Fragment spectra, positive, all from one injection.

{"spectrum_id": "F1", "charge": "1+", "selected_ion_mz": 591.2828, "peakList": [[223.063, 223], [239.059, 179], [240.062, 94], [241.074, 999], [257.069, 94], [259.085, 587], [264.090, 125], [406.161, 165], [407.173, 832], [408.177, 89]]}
Best ion formula, uncertain: C29H43N4O7S+. Eluted at 220 s.
Chance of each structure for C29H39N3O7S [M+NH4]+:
  COCCOCOC1CN(C(=O)OC(C)(C)C)C(Cc2ccc(-c3cncs3)cc2)C1OCCCc1cnoc1, p=14%
  none of these, p=86%
Peak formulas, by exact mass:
  407.173: C19H27N4O4S+
  406.161: C19H24N3O7+
  264.090: C10H18NO5S+

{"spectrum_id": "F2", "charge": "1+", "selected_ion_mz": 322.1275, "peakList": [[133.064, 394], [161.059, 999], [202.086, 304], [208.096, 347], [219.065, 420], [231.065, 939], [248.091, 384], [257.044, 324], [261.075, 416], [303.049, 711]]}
Best ion formula, uncertain: C16H20NO6+. Eluted at 212 s.
Peak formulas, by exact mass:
  261.075: C14H13O5+ loss of C2H7NO
  248.091: C13H14NO4+ loss of C3H6O2
  231.065: C13H11O4+ loss of C3H9NO2
  219.065: C12H11O4+
  208.096: C11H14NO3+
  202.086: C12H12NO2+
  161.059: C10H9O2+
  133.064: C9H9O+

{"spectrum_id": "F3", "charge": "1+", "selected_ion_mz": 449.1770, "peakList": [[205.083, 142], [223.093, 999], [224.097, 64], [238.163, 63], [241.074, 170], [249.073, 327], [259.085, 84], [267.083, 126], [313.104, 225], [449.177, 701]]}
Best ion formula, uncertain: C21H30NaO9+. Eluted at 218 s.
Peak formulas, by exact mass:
  449.177: C21H30NaO9+ precursor
  313.104: C16H18NaO5+
  267.083: C11H16NaO6+
  249.073: C11H14NaO5+
  223.093: C10H16NaO4+
  205.083: C10H14NaO3+

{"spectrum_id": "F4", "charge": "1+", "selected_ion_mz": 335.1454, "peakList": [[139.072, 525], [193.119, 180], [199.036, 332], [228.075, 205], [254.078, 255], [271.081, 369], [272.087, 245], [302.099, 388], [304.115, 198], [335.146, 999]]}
Unknown. Eluted at 172 s.

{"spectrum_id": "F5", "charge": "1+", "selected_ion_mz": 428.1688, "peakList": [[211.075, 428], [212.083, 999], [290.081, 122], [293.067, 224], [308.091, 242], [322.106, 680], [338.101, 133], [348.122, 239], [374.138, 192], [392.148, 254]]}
Mass differences fit 2 H2O to 392.148, 3 H2O to 374.138. Candidate ion formulas, none certain: C15H30N3O9S+ (93% of fragment height). Eluted at 225 s.

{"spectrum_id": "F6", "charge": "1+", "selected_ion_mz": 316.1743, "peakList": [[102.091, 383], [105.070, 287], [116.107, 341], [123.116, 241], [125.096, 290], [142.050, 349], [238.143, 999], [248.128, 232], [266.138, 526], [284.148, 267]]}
Best ion formula, uncertain: C15H26NO6+. Eluted at 170 s.
Peak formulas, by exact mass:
  284.148: C14H22NO5+ loss of CH4O
  266.138: C14H20NO4+ loss of CH6O2
  248.128: C14H18NO3+ loss of CH8O3
  238.143: C13H20NO3+ loss of C2H6O3
  142.050: C6H8NO3+
  125.096: C8H13O+
  123.116: C9H15+
  116.107: C6H14NO+
  105.070: C8H9+
  102.091: C5H12NO+

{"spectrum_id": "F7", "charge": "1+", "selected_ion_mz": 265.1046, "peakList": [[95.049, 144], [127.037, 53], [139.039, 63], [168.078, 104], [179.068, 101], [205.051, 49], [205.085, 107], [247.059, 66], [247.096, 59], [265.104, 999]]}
Mass differences fit C2H4O2 to 205.085. Low-mass fragments fit 139.039 C7H7O3+, 95.049 C6H7O+. Candidate ion formulas, none certain: C12H18NaO5+ (63% of fragment height). Eluted at 229 s.

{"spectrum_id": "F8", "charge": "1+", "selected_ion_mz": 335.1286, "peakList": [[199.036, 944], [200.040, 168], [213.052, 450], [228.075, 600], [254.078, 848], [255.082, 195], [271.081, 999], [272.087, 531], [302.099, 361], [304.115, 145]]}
Tentatively Spirostaphylotrichin X, CCC=C1C=CC(=O)C(O)C12C(=O)N(OC)C(C)(OC)C2O (C15H21NO6, [M+Na]+). The selected precursor is its M+1 isotope peak. Eluted at 166 s.

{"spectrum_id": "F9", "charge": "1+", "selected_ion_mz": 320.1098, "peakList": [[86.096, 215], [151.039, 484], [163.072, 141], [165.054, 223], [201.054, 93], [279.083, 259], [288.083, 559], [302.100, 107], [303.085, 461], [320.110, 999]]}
Best ion formula, uncertain: C14H19NNaO6+. Eluted at 180 s.
Peak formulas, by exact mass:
  320.110: C14H19NNaO6+ precursor
  302.100: C14H17NNaO5+ loss of H2O
  288.083: C13H15NNaO5+ loss of CH4O
  279.083: C12H16NaO6+ loss of C2H3N
  201.054: C12H9O3+
  165.054: C9H9O3+
  163.072: C8H12NaO2+
  151.039: C8H7O3+
  86.096: C5H12N+

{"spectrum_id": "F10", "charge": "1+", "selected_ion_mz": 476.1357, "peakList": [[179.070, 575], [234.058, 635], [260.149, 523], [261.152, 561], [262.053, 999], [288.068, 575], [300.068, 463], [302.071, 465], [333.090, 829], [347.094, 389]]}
Mass differences fit C5H7NO3 to 347.094. Eluted at 224 s.

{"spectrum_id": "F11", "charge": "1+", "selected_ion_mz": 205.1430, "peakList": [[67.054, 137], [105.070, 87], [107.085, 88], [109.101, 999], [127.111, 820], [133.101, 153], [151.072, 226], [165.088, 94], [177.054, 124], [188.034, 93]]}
Ion C10H21O4+, likely [M+H]+ of C10H20O4; structure open. Eluted at 177 s.
Chance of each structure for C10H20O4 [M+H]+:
  (2,6-dihydroxy-2-methylheptyl) acetate, CC(=O)OCC(C)(O)CCCC(C)O, p=10%
  3,7-dihydroxydecanoic acid, CCCC(O)CCCC(O)CC(=O)O, p=9%
  none of these, p=81%
Peak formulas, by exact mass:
  133.101: C10H13+ loss of H8O4
  127.111: C8H15O+ loss of C2H6O3
  109.101: C8H13+ loss of C2H8O4
  107.085: C8H11+ loss of C2H10O4
  105.070: C8H9+
  67.054: C5H7+

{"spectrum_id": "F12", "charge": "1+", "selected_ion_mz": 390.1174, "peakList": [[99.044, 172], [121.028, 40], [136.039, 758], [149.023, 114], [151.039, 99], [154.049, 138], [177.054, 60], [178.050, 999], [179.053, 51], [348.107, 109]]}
Best ion formula, uncertain: C19H20NO8+. Eluted at 223 s.
Peak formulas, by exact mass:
  348.107: C17H18NO7+ loss of C2H2O
  178.050: C9H8NO3+
  177.054: C10H9O3+
  154.049: C7H8NO3+
  151.039: C8H7O3+
  149.023: C8H5O3+
  136.039: C7H6NO2+
  121.028: C7H5O2+
  99.044: C5H7O2+

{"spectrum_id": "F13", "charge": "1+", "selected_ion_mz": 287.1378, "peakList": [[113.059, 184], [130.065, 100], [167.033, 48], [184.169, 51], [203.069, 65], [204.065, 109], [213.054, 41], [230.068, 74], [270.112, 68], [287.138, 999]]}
Best ion formula, uncertain: C16H19N2O3+. Eluted at 216 s.
Peak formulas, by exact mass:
  287.138: C16H19N2O3+ precursor
  270.112: C16H16NO3+ loss of NH3
  230.068: C12H10N2O3+•
  213.054: C13H9O3+ loss of C3H10N2
  204.065: C11H10NO3+ loss of C5H9N
  203.069: C12H11O3+ loss of C4H8N2
  130.065: C9H8N+
  113.059: C6H9O2+

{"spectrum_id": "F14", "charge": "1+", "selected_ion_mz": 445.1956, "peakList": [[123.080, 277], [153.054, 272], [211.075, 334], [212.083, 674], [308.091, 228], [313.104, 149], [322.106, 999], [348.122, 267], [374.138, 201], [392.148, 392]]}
Low-mass fragments fit 153.054 C8H9O3+, 123.080 C8H11O+. Eluted at 226 s.

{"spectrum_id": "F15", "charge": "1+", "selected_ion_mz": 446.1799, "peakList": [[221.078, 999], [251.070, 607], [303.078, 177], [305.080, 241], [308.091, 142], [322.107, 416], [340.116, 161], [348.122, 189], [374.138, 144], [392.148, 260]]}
Mass differences fit 3 H2O to 392.148. Eluted at 194 s.

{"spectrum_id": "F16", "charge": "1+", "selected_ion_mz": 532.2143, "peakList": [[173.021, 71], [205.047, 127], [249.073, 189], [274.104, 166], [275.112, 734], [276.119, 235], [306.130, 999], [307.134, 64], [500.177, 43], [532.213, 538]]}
Best ion formula, uncertain: C25H35NNaO10+. Likely class: Benzene and substituted derivatives. Eluted at 219 s.
Peak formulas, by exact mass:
  532.213: C25H35NNaO10+ precursor
  306.130: C14H21NNaO5+
  276.119: C13H19NNaO4+
  275.112: C12H19O7+
  274.104: C13H17NNaO4+
  249.073: C11H14NaO5+
  205.047: C9H10NaO4+
  173.021: C8H6NaO3+

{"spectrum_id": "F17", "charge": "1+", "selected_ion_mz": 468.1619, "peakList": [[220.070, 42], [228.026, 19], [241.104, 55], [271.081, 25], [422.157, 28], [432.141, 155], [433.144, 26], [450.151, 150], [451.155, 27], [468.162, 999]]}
Best ion formula, uncertain: C23H27NNaO8+. Eluted at 207 s.
Peak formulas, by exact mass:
  468.162: C23H27NNaO8+ precursor
  450.151: C23H25NNaO7+ loss of H2O
  422.157: C22H25NNaO6+ loss of CH2O2
  271.081: C12H15O7+
  241.104: C10H18NaO5+
  228.026: C10H7NNaO4+
  220.070: C10H13NaO4+•

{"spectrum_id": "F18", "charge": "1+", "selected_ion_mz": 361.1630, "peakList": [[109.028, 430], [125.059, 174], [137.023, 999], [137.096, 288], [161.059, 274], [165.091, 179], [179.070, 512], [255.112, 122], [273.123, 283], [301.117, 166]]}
Ion C20H25O6+, likely [M+H]+ of C20H24O6; structure open. Eluted at 216 s.
Peak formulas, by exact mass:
  179.070: C10H11O3+
  165.091: C10H13O2+
  161.059: C10H9O2+
  137.096: C9H13O+
  137.023: C7H5O3+
  125.059: C7H9O2+
  109.028: C6H5O2+

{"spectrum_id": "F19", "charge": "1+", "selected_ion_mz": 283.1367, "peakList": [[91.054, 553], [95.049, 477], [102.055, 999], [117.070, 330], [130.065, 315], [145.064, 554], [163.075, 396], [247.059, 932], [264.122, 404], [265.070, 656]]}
Low-mass fragments fit 117.070 C9H9+, 102.055 C4H8NO2+, 95.049 C6H7O+, 91.054 C7H7+. Possible markers: 91.054 (benzyl or tropylium). Eluted at 198 s.

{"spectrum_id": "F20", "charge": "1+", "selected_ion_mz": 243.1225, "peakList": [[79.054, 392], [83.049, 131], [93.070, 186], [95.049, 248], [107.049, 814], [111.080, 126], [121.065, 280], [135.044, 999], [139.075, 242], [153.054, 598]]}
Best ion formula, uncertain: C12H19O5+. Eluted at 227 s.
Chance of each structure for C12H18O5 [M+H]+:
  COC1C(C=CC(C)=O)OC2OC(C)(C)OC21, p=21%
  Phomopsiketone B, CCCC1OCC2=C(C(O)C(O)CC2=O)C1O, p=3%
  C=CCC1OC(=O)C2OC(C)(C)OC2C1OC, p=3%
  none of these, p=73%
Peak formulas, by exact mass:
  153.054: C8H9O3+ loss of C4H10O2
  139.075: C8H11O2+
  121.065: C8H9O+
  111.080: C7H11O+
  107.049: C7H7O+
  95.049: C6H7O+
  93.070: C7H9+
  83.049: C5H7O+
  79.054: C6H7+

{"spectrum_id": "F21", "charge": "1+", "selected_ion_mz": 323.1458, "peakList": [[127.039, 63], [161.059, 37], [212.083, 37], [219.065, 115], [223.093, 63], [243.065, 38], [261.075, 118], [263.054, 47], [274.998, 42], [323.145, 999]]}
Best ion formula, uncertain: C15H24NaO6+. Eluted at 223 s.

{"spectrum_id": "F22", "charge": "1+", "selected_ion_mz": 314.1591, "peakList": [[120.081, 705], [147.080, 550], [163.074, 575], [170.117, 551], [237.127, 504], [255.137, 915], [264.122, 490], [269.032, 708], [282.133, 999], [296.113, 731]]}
Best ion formula, uncertain: C15H24NO6+. Eluted at 197 s.
Peak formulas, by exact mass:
  282.133: C14H20NO5+ loss of CH4O
  264.122: C14H18NO4+ loss of CH6O2
  170.117: C9H16NO2+
  163.074: C10H11O2+
  147.080: C10H11O+

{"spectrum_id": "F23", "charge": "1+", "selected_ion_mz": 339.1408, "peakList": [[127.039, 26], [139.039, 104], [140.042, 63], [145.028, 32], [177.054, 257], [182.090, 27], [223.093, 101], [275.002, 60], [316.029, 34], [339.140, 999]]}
Best ion formula, uncertain: C15H24NaO7+. Eluted at 195 s.
Peak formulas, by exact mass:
  339.140: C15H24NaO7+ precursor
  223.093: C10H16NaO4+
  177.054: C10H9O3+
  145.028: C9H5O2+
  139.039: C7H7O3+
  127.039: C6H7O3+

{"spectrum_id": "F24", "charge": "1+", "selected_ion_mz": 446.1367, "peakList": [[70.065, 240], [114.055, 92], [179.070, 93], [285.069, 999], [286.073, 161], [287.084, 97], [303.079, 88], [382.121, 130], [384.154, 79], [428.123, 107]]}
Mass differences fit CH2O2 + H2O to 382.121. Candidate ion formulas, none certain: C21H24N3O6S+ (95% of fragment height). The first would be C21H23N3O6S as [M+H]+. If C21H24N3O6S+: assigned ions: 384.154 C20H22N3O5+, 382.121 C20H20N3O3S+, 303.079 C15H15N2O3S+, 287.084 C15H15N2O2S+, 285.069 C15H13N2O2S+, 179.070 C10H11O3+, 114.055 C5H8NO2+, 70.065 C4H8N+. Eluted at 189 s.

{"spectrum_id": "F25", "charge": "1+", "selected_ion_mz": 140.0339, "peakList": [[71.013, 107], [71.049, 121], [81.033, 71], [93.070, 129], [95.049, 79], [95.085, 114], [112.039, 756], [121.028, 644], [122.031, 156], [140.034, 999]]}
Ion C6H6NO3+, likely [M+H]+ of C6H5NO3; structure open. Eluted at 213 s.

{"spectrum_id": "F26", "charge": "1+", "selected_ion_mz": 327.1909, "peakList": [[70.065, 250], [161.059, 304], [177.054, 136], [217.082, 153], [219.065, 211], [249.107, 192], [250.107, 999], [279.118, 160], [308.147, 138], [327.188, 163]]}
Low-mass fragments fit 70.065 C4H8N+. Possible markers: 70.065 (proline immonium). Candidate ion formulas, none certain: C16H27N2O5+ (71% of fragment height). Eluted at 156 s.

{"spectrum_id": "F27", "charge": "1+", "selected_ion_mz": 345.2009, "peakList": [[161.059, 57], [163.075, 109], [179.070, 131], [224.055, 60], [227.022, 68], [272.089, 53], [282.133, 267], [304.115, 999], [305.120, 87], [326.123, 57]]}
Ion formula C16H29N2O6+; adduct and structure open. This ion alone may not settle the call. Much of the strong signal is not assigned to this ion. Eluted at 158 s.

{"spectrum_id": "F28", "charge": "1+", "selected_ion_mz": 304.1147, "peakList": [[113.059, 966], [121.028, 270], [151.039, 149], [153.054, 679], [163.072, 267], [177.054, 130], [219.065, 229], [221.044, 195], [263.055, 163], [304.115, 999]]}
Best ion formula, uncertain: C14H19NNaO5+. Eluted at 177 s.
Chance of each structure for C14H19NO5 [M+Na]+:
  C=C(C)C(=O)OCCOCCN1C(=O)C(C)=C(C)C1=O, p=38%
  none of these, p=62%
Peak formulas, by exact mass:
  304.115: C14H19NNaO5+ precursor
  221.044: C11H9O5+ loss of C3H10NNa
  219.065: C12H11O4+ loss of C2H8NNaO
  177.054: C10H9O3+
  163.072: C8H12NaO2+
  153.054: C8H9O3+
  151.039: C8H7O3+
  121.028: C7H5O2+
  113.059: C6H9O2+

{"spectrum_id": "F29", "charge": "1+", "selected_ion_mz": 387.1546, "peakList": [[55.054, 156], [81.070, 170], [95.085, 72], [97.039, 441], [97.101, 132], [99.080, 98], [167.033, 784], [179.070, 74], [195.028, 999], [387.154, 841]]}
Ion C20H23N2O6+, likely [M+H]+ of C20H22N2O6; structure open. Eluted at 225 s.
Peak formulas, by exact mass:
  387.154: C20H23N2O6+ precursor
  195.028: C9H7O5+
  179.070: C10H11O3+
  167.033: C8H7O4+
  99.080: C6H11O+
  97.101: C7H13+
  97.039: C4H5N2O+
  95.085: C7H11+
  81.070: C6H9+
  55.054: C4H7+

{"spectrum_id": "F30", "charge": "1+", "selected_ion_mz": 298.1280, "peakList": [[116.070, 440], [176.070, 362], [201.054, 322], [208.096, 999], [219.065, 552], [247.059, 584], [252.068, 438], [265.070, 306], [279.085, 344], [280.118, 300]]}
Best ion formula, uncertain: C14H20NO6+. Eluted at 222 s.
Chance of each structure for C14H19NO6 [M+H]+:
  Triticone E, CCC=C1C=CC(=O)C(O)C12C(=O)N(OC)C(C)(O)C2O, p=14%
  none of these, p=86%
Peak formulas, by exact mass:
  280.118: C14H18NO5+ loss of H2O
  219.065: C12H11O4+ loss of C2H9NO2
  208.096: C11H14NO3+ loss of C3H6O3
  201.054: C12H9O3+ loss of C2H11NO3
  176.070: C10H10NO2+
  116.070: C5H10NO2+

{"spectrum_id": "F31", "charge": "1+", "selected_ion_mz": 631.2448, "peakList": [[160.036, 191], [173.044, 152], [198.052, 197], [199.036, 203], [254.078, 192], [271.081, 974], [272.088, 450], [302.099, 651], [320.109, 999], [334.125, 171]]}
Low-mass fragments fit 173.044 C7H9O5+. Eluted at 169 s.

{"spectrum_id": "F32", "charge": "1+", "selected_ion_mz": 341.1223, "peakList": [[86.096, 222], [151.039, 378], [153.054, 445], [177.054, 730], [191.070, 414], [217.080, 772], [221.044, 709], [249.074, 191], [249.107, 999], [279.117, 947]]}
Low-mass fragments fit 153.054 C8H9O3+, 86.096 C5H12N+. Possible markers: 86.096 (leucine or isoleucine immonium). Eluted at 174 s.

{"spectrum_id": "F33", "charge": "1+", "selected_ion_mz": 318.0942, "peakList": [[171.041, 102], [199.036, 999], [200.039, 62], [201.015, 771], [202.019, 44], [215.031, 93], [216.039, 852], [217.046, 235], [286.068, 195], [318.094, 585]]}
Best ion formula, uncertain: C14H17NNaO6+. This scan alone may not settle the call. Eluted at 167 s.
Peak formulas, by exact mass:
  318.094: C14H17NNaO6+ precursor
  286.068: C13H13NNaO5+ loss of CH4O
  217.046: C10H10NaO4+
  216.039: C10H9NaO4+•
  215.031: C10H8NaO4+
  201.015: C9H6NaO4+
  199.036: C10H8NaO3+
  171.041: C9H8NaO2+

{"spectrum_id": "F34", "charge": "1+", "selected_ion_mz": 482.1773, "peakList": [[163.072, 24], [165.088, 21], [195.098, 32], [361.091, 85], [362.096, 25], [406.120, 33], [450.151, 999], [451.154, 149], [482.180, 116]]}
Best ion formula, uncertain: C24H29NNaO8+. This ion alone may not settle the call. Eluted at 212 s.
Peak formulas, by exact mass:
  482.180: C24H29NNaO8+ precursor
  450.151: C23H25NNaO7+ loss of CH4O
  361.091: C18H17O8+

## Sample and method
Species: Alternaria
Acquired on: Q Exactive
Preparation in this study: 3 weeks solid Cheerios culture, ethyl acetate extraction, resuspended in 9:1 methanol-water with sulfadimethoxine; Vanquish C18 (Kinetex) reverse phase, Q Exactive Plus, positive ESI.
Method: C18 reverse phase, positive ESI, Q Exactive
Material: fungal culture extract
Extract: ethyl acetate
Time: 3 weeks
Data set: Chemical and Genetic Fungal Diversity
Accession: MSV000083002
